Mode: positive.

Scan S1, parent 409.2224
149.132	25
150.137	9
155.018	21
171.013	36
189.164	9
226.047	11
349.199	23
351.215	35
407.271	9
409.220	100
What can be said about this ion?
Precursor loses C2H4O2 to 349.199. No formula scored well. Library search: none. RT = 641 s

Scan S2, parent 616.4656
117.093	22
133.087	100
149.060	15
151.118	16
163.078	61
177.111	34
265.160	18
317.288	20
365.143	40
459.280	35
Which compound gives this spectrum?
Fragments with one fitting formula: 117.093 C6H13O2+. No formula scored well. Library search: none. RT = 672 s

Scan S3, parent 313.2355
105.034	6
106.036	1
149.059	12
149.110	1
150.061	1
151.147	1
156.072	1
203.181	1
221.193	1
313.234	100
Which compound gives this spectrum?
Best ion formula, uncertain: C18H33O4+. This spectrum alone may not be enough to confirm it. RT = 679 s.
Annotated peaks: 313.234 = C18H33O4+ (precursor) | 203.181 = C15H23+ | 151.147 = C11H19+ | 149.059 = C9H9O2+ | 105.034 = C7H5O+

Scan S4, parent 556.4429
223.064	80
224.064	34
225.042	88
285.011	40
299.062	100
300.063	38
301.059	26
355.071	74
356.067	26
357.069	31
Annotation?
No formula scored well. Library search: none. RT = 712 s

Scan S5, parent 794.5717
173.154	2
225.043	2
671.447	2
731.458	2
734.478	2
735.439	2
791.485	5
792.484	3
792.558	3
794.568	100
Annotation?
No formula scored well. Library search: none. RT = 735 s

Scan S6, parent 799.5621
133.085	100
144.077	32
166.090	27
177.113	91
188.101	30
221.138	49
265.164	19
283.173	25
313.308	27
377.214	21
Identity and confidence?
No formula scored well. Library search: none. RT = 818 s

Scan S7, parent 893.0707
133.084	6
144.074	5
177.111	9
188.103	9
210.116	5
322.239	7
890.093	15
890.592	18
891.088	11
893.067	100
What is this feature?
No formula scored well. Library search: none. RT = 831 s

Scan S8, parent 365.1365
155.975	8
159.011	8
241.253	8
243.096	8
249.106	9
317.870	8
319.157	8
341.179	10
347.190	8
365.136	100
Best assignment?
Best ion formula, uncertain: C20H22NaO5+. This ion alone may not settle the call. RT = 900 s

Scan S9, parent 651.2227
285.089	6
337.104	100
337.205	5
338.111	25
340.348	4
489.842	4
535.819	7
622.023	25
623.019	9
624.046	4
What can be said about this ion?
Best ion formula, uncertain: C36H36NaO10+. A better scan would help confirm this. RT = 1040 s

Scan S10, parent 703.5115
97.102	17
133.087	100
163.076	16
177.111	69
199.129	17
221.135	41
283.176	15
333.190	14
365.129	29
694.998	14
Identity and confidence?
Fragments with one fitting formula: 97.102 C7H13+. No formula scored well. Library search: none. RT = 1128 s

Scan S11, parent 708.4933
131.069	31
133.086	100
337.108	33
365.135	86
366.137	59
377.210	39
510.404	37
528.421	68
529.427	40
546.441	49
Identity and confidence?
Precursor loses C6H10O5 to 546.441. No formula scored well. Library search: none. RT = 1144 s

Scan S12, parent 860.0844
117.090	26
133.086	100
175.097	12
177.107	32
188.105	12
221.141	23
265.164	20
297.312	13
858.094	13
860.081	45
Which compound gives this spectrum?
No formula scored well. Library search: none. RT = 1167 s

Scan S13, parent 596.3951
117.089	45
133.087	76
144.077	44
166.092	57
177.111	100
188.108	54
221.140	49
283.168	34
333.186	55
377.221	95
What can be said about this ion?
Tentative formulas, best first: C29H59NO9P+ (92% of fragment height). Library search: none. RT = 1170 s

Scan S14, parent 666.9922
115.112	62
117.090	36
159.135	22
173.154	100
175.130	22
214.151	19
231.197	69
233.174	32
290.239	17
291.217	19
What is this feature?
No formula scored well. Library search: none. RT = 1177 s

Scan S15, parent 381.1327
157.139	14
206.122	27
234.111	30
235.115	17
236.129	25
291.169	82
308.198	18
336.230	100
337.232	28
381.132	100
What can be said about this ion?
Best ion formula, uncertain: C17H21N2O8+. This spectrum alone may not be enough to confirm it. RT = 1192 s

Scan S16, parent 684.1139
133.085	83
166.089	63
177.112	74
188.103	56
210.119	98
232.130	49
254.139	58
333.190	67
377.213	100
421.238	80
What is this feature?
No formula scored well. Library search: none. RT = 1203 s

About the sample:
Source given for the study: Colostethus panamansis
Instrument: maXis
This injection: setting: ventral skin; medium: R2A broth; extract: ethyl acetate
Study: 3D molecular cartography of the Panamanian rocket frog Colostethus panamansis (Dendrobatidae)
